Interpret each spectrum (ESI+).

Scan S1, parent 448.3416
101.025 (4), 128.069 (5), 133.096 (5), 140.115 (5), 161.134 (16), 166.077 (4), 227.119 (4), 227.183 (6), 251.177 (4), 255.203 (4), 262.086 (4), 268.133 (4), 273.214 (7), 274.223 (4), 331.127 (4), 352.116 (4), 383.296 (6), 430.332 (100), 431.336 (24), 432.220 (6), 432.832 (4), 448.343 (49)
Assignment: Tentative composition C27H46NO4+. Estimated probability 0.83. Eluted at 3.7 min.
Peaks: 448.343 precursor; 430.332 C27H44NO3+; 383.296 C26H39O2+

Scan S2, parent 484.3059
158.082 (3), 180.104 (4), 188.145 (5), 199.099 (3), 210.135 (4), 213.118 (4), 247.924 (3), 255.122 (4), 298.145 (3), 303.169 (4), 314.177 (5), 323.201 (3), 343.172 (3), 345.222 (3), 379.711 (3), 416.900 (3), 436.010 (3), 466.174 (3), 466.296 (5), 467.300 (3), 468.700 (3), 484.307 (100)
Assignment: Tentative composition C29H42NO5+. Eluted at 3.4 min.

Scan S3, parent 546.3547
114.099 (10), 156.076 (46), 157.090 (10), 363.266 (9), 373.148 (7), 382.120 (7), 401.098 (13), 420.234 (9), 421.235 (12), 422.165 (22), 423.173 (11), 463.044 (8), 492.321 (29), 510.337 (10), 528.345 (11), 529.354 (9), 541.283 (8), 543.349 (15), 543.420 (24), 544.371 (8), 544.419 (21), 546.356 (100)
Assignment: Likely formula C30H47N3O6 ([M+H]+, ion C30H48N3O6+). Eluted at 3.7 min.

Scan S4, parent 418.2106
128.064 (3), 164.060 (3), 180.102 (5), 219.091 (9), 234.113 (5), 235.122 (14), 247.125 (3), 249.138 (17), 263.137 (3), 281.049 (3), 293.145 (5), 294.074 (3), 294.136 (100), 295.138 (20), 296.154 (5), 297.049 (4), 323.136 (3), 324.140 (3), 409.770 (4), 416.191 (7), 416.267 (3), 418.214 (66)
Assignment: Tentative composition C25H28N3O3+. A better scan would help confirm this. Estimated probability 0.74. Eluted at 3.4 min.
Peaks: 418.214 precursor; 294.136 C18H18N2O2+•; 249.138 C17H17N2+; 235.122 C16H15N2+; 234.113 C13H16NO3+; 219.091 C15H11N2+; 180.102 C10H14NO2+

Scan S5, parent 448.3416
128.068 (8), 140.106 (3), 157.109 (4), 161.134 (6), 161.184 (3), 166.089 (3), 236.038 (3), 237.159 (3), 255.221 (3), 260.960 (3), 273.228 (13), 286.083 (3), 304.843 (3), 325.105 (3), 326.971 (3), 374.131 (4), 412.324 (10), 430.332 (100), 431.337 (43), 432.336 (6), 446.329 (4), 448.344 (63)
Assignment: The ion is C27H46NO4+. Likely class: Steroids and steroid derivatives. A better scan would help confirm this. Estimated probability 0.94. Eluted at 3.7 min.
Peaks: 448.344 precursor; 430.332 C27H44NO3+

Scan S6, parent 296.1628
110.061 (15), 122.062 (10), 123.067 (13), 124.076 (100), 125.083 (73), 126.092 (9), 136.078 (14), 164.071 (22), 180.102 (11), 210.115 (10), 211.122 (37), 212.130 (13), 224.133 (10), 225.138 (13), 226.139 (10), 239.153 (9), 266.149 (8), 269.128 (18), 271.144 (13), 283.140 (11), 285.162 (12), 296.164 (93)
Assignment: Tentative composition C17H23NNaO2+. A better scan would help confirm this. Estimated probability 0.78. Eluted at 3.6 min.
Peaks: 296.164 precursor; 180.102 C10H14NO2+; 164.071 C9H10NO2+; 126.092 C7H12NO+; 124.076 C7H10NO+; 110.061 C6H8NO+

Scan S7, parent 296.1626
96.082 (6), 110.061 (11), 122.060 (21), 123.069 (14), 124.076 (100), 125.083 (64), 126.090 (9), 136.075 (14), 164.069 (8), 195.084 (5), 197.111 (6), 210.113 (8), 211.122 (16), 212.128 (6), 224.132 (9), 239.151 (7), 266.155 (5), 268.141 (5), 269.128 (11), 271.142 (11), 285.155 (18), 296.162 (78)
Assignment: Tentative composition C17H23NNaO2+. A better scan would help confirm this. Estimated probability 0.78. Eluted at 3.6 min.
Peaks: 296.162 precursor; 136.075 C8H10NO+; 124.076 C7H10NO+; 123.069 C7H9NO+•; 122.060 C7H8NO+; 110.061 C6H8NO+

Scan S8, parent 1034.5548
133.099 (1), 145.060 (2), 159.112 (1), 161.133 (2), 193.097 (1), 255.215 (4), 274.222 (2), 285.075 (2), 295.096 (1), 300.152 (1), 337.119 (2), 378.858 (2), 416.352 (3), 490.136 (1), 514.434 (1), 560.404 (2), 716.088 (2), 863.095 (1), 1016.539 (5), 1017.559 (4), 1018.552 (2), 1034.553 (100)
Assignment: Tentative composition C50H84NO21+. A better scan would help confirm this. Eluted at 3.5 min.

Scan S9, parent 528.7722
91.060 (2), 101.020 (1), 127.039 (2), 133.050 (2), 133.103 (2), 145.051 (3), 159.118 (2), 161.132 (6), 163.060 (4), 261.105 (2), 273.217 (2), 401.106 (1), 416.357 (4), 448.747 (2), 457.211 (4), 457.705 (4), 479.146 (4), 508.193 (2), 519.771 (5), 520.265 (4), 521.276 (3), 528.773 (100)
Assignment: Fragments with one fitting formula: 161.132 C12H17+, 127.039 C6H7O3+. Formula: undetermined. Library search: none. Eluted at 3.5 min.

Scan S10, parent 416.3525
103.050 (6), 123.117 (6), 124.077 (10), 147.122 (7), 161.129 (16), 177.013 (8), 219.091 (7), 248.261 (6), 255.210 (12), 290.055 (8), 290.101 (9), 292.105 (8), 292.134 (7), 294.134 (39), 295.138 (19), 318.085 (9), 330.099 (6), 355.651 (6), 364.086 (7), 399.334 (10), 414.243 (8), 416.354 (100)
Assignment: Tentative composition C27H46NO2+. May be an in-source fragment. Eluted at 3.5 min.

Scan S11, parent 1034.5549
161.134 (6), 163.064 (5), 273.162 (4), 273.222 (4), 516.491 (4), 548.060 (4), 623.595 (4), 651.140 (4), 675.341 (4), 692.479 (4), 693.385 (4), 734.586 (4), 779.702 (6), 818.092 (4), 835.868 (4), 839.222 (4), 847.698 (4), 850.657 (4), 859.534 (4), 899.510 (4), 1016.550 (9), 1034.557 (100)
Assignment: The ion is C50H84NO21+. A better scan would help confirm this. Eluted at 3.5 min.

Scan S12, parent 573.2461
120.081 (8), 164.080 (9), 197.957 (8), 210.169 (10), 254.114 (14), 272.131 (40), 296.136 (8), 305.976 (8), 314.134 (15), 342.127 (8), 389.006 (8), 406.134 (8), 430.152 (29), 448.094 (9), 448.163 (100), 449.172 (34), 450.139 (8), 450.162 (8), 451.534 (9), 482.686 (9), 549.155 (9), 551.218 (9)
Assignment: Fragments with one fitting formula: 120.081 C8H10N+. Formula: undetermined. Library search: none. Eluted at 3.4 min.

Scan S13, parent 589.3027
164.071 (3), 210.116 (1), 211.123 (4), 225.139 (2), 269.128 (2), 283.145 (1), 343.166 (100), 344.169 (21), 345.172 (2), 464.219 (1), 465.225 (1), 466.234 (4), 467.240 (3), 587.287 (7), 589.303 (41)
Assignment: [M+H]+ of C33H40N4O6; best candidate, uncertain: C=CC1=C(C)C(CC2=NC(=Cc3[nH]c(CC4NC(=O)C(C)=C4CC)c(C)c3CCC(=O)O)C(CCC(=O)O)=C2C)NC1=O. Likely class: Tetrapyrroles and derivatives. Estimated probability 0.59. Eluted at 3.6 min.
Possible structures for C33H40N4O6 [M+H]+ (probability): C=CC1=C(C)C(CC2=NC(=Cc3[nH]c(CC4NC(=O)C(C)=C4CC)c(C)c3CCC(=O)O)C(CCC(=O)O)=C2C)NC1=O (59%); other (41%)
Peaks: 589.303 precursor; 343.166 C19H23N2O4+

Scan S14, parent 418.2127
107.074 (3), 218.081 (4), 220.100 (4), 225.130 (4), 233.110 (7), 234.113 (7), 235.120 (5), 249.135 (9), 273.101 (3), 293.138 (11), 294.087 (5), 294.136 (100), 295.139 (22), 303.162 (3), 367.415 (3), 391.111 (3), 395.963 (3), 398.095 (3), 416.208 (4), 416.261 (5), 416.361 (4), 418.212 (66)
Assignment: Tentative composition C25H28N3O3+. Estimated probability 0.59. Eluted at 3.4 min.
Peaks: 418.212 precursor; 294.136 C18H18N2O2+•; 294.087 C16H12N3O3+; 234.113 C13H16NO3+

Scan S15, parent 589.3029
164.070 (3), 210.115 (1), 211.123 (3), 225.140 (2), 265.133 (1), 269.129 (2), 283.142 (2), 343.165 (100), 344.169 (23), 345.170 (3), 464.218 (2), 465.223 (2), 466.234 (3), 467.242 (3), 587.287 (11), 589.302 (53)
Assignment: [M+H]+ of C33H40N4O6; best candidate, uncertain: C=CC1=C(C)C(CC2=NC(=Cc3[nH]c(CC4NC(=O)C(C)=C4CC)c(C)c3CCC(=O)O)C(CCC(=O)O)=C2C)NC1=O. Likely class: Tetrapyrroles and derivatives. Estimated probability 0.59. Eluted at 3.6 min.
Possible structures for C33H40N4O6 [M+H]+ (probability): C=CC1=C(C)C(CC2=NC(=Cc3[nH]c(CC4NC(=O)C(C)=C4CC)c(C)c3CCC(=O)O)C(CCC(=O)O)=C2C)NC1=O (59%); other (41%)
Peaks: 589.302 precursor; 343.165 C19H23N2O4+

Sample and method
Organism or sample type: Homo sapiens
Instrument: impact
Clinical group: healthy
Method: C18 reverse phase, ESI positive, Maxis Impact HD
Time: day 6
Extract: ethanol-water (9:1)
Material: feces
Study: Malawi Legume Study
Accession: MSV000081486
